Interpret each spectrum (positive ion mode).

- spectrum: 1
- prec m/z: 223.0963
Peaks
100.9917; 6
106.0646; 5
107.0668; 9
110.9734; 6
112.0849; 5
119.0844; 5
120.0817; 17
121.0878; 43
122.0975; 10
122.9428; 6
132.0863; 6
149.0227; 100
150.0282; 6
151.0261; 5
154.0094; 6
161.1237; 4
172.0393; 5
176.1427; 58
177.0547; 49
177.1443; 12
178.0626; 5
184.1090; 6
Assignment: Mass differences fit C2H6O to 177.0547. Low-mass fragments fit 119.0844 C9H11+, 106.0646 C7H8N+. RT = 3.6 min

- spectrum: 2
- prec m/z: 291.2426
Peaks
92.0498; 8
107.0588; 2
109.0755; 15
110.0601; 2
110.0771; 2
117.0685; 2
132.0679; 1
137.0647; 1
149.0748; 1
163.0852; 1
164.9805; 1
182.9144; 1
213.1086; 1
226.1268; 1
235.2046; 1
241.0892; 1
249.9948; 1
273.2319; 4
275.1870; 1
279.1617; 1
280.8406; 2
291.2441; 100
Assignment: Mass differences fit H2O to 273.2319. Low-mass fragments fit 110.0601 C6H8NO+, 109.0755 C6H9N2+. RT = 3.6 min

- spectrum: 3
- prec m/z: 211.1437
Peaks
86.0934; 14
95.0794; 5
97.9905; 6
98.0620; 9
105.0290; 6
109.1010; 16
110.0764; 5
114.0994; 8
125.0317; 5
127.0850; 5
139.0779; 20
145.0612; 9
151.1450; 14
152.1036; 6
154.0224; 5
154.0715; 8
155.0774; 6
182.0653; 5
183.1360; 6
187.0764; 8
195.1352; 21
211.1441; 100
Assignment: C11H19N2O2+; most likely C11H18N2O2 as [M+H]+. No structure assigned. RT = 3.6 min

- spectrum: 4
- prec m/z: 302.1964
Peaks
99.0663; 2
102.9684; 2
106.0641; 3
113.0589; 3
130.0073; 4
130.0496; 100 "C5H8NO3+"
131.0542; 5
136.0674; 2
144.0645; 8 "C6H10NO3+"
190.0705; 47 "C7H12NO5+"
191.0734; 10
193.0220; 3
195.1089; 2
200.2004; 4
200.9638; 2
237.1105; 3
261.1205; 2
279.1228; 2
282.1050; 2
288.0660; 3
292.1295; 3
302.1964; 22 "C15H28NO5+ precursor"
Assignment: Best ion formula, uncertain: C15H28NO5+. Likely class: Carboxylic acids and derivatives. RT = 3.6 min

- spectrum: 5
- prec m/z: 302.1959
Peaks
112.0368; 2
114.0599; 4
130.0491; 100 "C5H8NO3+"
131.0497; 2
132.0566; 3
144.0667; 6
190.0709; 73 "C7H12NO5+"
191.0727; 6
220.1775; 3
221.0501; 2
242.1178; 2
245.0815; 3
277.9432; 2
282.0998; 2
292.0413; 2
302.1967; 19 "C15H28NO5+ precursor"
Assignment: C15H28NO5+; most likely C15H27NO5 as [M+H]+. No structure assigned. This scan alone may not settle the call. RT = 3.7 min

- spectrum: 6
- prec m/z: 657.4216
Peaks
84.0422; 2
132.0778; 3
142.0856; 40 "C7H12NO2+"
144.0899; 2
215.1379; 3
229.1517; 16
231.1272; 2
254.2105; 100 "C15H28NO2+"
255.2118; 16
344.1883; 2
401.2787; 16 "C24H37N2O3+"
429.2751; 26
430.2747; 12
431.2726; 2
657.4220; 46 "C36H57N4O7+ precursor"
Assignment: Best ion formula, uncertain: C36H57N4O7+. RT = 3.7 min

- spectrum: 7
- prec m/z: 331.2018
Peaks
97.0974; 5
98.9902; 10
123.1151; 11
130.0654; 9 "C9H8N+ indolylmethyl (quinolinium)"
132.0798; 23 "C9H10N+ (*Cc1c[nH]c2ccccc12)"
143.0773; 8
146.0609; 34
159.0907; 61 "C10H11N2+ tryptophan immonium"
160.0921; 7
188.0694; 100 "C11H10NO2+ (*C(Cc1c[nH]c2ccccc12)C(=O)O)"
189.0768; 10
205.0595; 10 "C10H9N2O3+"
205.0965; 99 "C11H13N2O2+ (*NC(Cc1c[nH]c2ccccc12)C(=O)O)"
215.0600; 5
220.1418; 5
249.2262; 8
285.1951; 17 "C18H25N2O+ (CH2O2 lost)"
290.1458; 6
293.2238; 6
295.1794; 7 "C19H23N2O+ (2 H2O lost)"
298.1215; 6
329.2321; 16
Assignment: [M+H]+ of C19H26N2O3, probably Trp-C8:0, CCCCCCCC(=O)NC(Cc1c[nH]c2ccccc12)C(=O)O. Likely class: Carboxylic acids and derivatives. RT = 3.7 min.
Structure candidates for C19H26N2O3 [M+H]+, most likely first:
- Trp-C8:0, CCCCCCCC(=O)NC(Cc1c[nH]c2ccccc12)C(=O)O 83%
- none of these 17%

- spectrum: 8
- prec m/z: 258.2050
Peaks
86.0967; 62 "C5H12N+"
87.1036; 4
88.1028; 3
109.1002; 6 "C8H13+"
111.0743; 4
113.0301; 3
127.1119; 15 "C8H15O+"
128.1067; 4
130.0633; 5
132.1008; 100 "C6H14NO2+"
133.1070; 9
144.9592; 4
159.0053; 3
173.0819; 4
185.1009; 5
192.0870; 5
197.0450; 5
212.2023; 8
213.2021; 7
219.1125; 6
245.0555; 5
258.2086; 7
Assignment: C14H28NO3+; most likely C14H27NO3 as [M+H]+. No structure assigned. Likely class: Carboxylic acids and derivatives. This scan alone may not settle the call. RT = 3.7 min.
Structure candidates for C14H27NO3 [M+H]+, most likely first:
- Leu-C8:0, CCCCCCCC(=O)NC(CC(C)C)C(=O)O 29%
- 2-(octanoylamino)hexanoic acid, CCCCCCCC(=O)NC(CCCC)C(=O)O 15%
- none of these 56%

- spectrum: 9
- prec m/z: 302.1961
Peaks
100.0351; 5
103.0387; 4 "C4H7O3+"
109.0629; 4
118.0497; 4 "C4H8NO3+"
121.1043; 4
126.0549; 4 "C6H8NO2+"
130.0498; 100 "C5H8NO3+"
131.9737; 4
136.0864; 4
153.0276; 4
172.0625; 6
190.0694; 67 "C7H12NO5+"
191.0737; 6
242.1727; 65
243.1751; 10
256.1673; 6
257.8993; 4
258.1659; 4
284.1816; 5
284.2123; 4
287.1721; 4
302.1962; 25 "C15H28NO5+ precursor"
Assignment: C15H28NO5+; most likely C15H27NO5 as [M+H]+. No structure assigned. This scan alone may not settle the call. RT = 3.7 min

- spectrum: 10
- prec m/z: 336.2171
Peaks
91.0546; 6 "C7H7+"
119.0473; 10
120.0779; 3
123.0437; 21 "C7H7O2+"
136.0757; 96 "C8H10NO+"
137.0790; 9
147.0424; 4
155.1452; 8
165.0546; 36 "C9H9O3+"
166.0549; 6
182.0797; 100 "C9H12NO3+"
182.1305; 3
183.0863; 15
247.2012; 3
251.1216; 3
275.1650; 3
277.1398; 3
289.2211; 3
289.9914; 3
290.2083; 4
303.9019; 3
320.1705; 3
Assignment: [M+H]+ of C19H29NO4; a weak lead is C10:0 N-Acyl Tyrosine, CCCCCCCCCC(=O)NC(Cc1ccc(O)cc1)C(=O)O or something close to it. This scan alone may not settle the call. RT = 3.7 min.
Structure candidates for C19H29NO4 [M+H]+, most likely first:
- C10:0 N-Acyl Tyrosine, CCCCCCCCCC(=O)NC(Cc1ccc(O)cc1)C(=O)O 39%
- 2-(decanoylamino)-3-hydroxy-3-phenylpropanoic acid, CCCCCCCCCC(=O)NC(C(=O)O)C(O)c1ccccc1 3%
- none of these 58%

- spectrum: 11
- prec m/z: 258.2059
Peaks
85.0636; 2
86.0955; 45 "C5H12N+"
87.0999; 4
95.0814; 2
109.0999; 3
127.1133; 15
132.1012; 100 "C6H14NO2+"
133.1066; 8
137.0999; 2
212.1956; 4
216.0741; 2
217.0854; 2
243.0371; 2
255.9323; 2
258.2091; 4
Assignment: C14H28NO3+; most likely C14H27NO3 as [M+H]+. No structure assigned. This scan alone may not settle the call. RT = 3.7 min.
Structure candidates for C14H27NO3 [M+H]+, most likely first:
- Leu-C8:0, CCCCCCCC(=O)NC(CC(C)C)C(=O)O 31%
- 3-methyl-2-(octanoylamino)pentanoic acid, CCCCCCCC(=O)NC(C(=O)O)C(C)CC (in silico) 4%
- none of these 65%

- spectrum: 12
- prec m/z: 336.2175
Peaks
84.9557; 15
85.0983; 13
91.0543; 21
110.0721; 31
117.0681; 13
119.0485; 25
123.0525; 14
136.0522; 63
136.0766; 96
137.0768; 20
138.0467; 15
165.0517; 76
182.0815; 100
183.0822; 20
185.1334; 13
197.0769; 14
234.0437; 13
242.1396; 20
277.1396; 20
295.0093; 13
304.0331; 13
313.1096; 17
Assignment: Best ion formula, uncertain: C19H30NO4+. RT = 3.8 min

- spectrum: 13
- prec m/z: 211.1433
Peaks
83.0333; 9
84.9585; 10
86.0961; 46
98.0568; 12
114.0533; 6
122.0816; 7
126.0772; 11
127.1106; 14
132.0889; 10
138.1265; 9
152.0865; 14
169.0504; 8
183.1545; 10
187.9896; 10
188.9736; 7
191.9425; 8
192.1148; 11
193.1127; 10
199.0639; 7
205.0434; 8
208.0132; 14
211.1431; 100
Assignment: Composition C11H19N2O2+; not identified further. This scan alone may not settle the call. RT = 3.8 min

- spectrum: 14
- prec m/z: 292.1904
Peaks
74.9278; 2
80.9476; 2
93.0699; 2
103.0545; 10 "C8H7+"
109.1166; 2
120.0802; 100 "C8H10N+"
121.0850; 14
125.0374; 4
127.1081; 7
137.0879; 2
149.0555; 6
166.0857; 96 "C9H12NO2+"
167.0903; 6
169.0901; 3
181.0022; 3
195.1024; 5
209.0848; 3
222.1555; 2
238.1592; 2
268.1364; 3
290.1210; 2
292.1875; 4 "C17H26NO3+ precursor"
Assignment: [M+H]+ of C17H25NO3; best candidate, uncertain: Phe-C8:0, CCCCCCCC(=O)NC(Cc1ccccc1)C(=O)O. Likely class: Carboxylic acids and derivatives. RT = 3.8 min.
Structure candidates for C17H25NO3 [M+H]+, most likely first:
- Phe-C8:0, CCCCCCCC(=O)NC(Cc1ccccc1)C(=O)O 69%
- none of these 31%

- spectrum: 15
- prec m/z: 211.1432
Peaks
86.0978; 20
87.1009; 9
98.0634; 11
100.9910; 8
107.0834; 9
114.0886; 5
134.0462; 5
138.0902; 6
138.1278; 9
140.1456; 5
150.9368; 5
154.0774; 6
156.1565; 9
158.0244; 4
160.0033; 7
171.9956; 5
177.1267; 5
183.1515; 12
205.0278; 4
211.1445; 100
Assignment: Composition C11H19N2O2+; not identified further. This scan alone may not settle the call. RT = 3.8 min

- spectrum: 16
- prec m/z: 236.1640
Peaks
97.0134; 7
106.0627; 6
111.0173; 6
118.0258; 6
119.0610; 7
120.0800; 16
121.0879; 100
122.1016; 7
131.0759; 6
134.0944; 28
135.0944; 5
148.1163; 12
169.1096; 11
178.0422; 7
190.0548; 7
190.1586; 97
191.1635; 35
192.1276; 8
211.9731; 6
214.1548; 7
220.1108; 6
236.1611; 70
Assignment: Mass differences fit CH2O2 to 190.1586. Low-mass fragments fit 120.0800 C8H10N+. RT = 3.9 min

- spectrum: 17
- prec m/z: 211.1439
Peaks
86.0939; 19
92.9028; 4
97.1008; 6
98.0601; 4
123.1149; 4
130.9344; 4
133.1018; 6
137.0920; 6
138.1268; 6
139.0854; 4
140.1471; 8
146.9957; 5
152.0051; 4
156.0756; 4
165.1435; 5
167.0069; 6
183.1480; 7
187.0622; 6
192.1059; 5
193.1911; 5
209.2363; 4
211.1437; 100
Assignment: C11H19N2O2+; most likely C11H18N2O2 as [M+H]+. No structure assigned. RT = 3.9 min

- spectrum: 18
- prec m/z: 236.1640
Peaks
86.9753; 3
117.9996; 4
118.0659; 4
120.0834; 3
121.0865; 23
122.0973; 7
123.0800; 4 "C8H11O+"
134.0902; 12
140.0172; 3
148.9446; 3
149.1153; 5
154.0655; 6
158.0952; 3
176.1166; 3
184.1199; 4
190.1591; 100 "C13H20N+ (CH2O2 lost)"
191.1610; 14
193.1257; 4
198.9871; 3
201.1198; 4
218.0487; 4
236.1637; 64 "C14H22NO2+ precursor"
Assignment: C14H22NO2+; most likely C14H21NO2 as [M+H]+. No structure assigned. RT = 3.9 min.
Structure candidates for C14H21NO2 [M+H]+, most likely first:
- 5-octylpyridine-2-carboxylic acid, CCCCCCCCc1ccc(C(=O)O)nc1 14%
- none of these 86%

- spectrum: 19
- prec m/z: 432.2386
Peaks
85.0247; 6
86.0996; 5
103.0390; 5 "C4H7O3+"
107.0860; 11 "C8H11+"
119.0845; 100 "C9H11+"
119.1085; 6
120.0866; 14
122.0882; 6
129.1075; 8
131.0037; 6
131.0869; 6
133.0651; 6 "C9H9O+"
135.0793; 57 "C9H11O+"
136.0840; 11
137.0266; 8
147.0645; 13 "C6H11O4+"
211.0605; 8
236.0841; 5
348.1598; 6
407.7123; 7
415.2127; 8
429.1986; 6
Assignment: Composition C24H34NO6+; not identified further. This scan alone may not settle the call. RT = 3.9 min

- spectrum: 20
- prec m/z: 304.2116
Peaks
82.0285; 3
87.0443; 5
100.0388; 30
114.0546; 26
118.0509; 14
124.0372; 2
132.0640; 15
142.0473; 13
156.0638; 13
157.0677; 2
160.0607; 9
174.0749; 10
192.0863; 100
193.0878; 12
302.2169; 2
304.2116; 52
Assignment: Candidate ion formulas, none certain: C15H30NO5+ 0.59. If C15H30NO5+: fragment formulas: 192.0863 C7H14NO5+, 174.0749 C7H12NO4+, 160.0607 C6H10NO4+, 132.0640 C5H10NO3+, 114.0546 C5H8NO2+, 100.0388 C4H6NO2+, 87.0443 C4H7O2+. RT = 4.0 min

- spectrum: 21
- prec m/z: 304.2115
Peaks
84.0441; 4
87.0385; 3
98.0646; 4
100.0381; 51 "C4H6NO2+"
114.0541; 30 "C5H8NO2+"
118.0484; 13 "C4H8NO3+"
132.0644; 6 "C5H10NO3+"
142.0488; 10 "C6H8NO3+"
150.0632; 3
157.0560; 4
160.0586; 5
160.0743; 4
174.0780; 9
192.0864; 100 "C7H14NO5+"
193.0910; 17
230.1741; 4
256.2097; 3
265.1315; 5
281.0612; 3
289.0925; 4
302.2178; 7
304.2102; 56 "C15H30NO5+ precursor"
Assignment: C15H30NO5+; most likely C15H29NO5 as [M+H]+. No structure assigned. RT = 4.0 min

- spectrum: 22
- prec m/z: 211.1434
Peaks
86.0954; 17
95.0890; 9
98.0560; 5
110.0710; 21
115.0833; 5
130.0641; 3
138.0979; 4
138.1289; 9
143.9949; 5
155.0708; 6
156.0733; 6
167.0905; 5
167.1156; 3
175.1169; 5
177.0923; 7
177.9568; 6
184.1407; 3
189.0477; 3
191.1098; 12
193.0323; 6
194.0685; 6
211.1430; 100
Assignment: Composition C11H19N2O2+; not identified further. This scan alone may not settle the call. RT = 4.0 min

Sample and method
MS platform: maXis
Study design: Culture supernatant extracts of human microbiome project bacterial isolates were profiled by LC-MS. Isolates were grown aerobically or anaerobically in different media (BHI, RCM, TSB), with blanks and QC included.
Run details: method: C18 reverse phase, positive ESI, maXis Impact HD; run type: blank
Title: HMP cultures full set
Tags: bacteria, cultures, gut
Accession: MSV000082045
